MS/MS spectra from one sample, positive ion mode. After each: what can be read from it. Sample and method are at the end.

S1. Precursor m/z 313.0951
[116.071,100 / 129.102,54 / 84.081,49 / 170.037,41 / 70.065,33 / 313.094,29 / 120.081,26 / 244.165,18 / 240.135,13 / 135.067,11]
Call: Tentative composition C18H14N2NaO2+. This ion alone may not settle the call. Elutes at 89 s.

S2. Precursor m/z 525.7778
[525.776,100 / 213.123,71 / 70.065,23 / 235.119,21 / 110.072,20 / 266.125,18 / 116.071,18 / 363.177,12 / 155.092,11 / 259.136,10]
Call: Low-mass fragments fit 155.092 C6H11N4O+, 116.071 C5H10NO2+, 70.065 C4H8N+. Often a marker: 70.065 (proline immonium); isomers are possible. Elutes at 78 s.

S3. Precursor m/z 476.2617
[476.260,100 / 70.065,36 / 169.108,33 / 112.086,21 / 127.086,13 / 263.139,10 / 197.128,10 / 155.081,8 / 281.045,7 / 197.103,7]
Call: Low-mass fragments fit 169.108 C7H13N4O+, 127.086 C6H11N2O+, 112.086 C5H10N3+, 70.065 C4H8N+. Often a marker: 70.065 (proline immonium); isomers are possible. Elutes at 86 s.

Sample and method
Species: Burkholderia
Acquired on: impact
Preparation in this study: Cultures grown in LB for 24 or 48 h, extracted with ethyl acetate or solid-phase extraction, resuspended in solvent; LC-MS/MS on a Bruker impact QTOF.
Time: 48 h
Strain: Burkholderia multivorans CF-1
Extract: solid-phase extraction
Medium: LB
Dataset: Burkholderia trimethoprim LB
Repository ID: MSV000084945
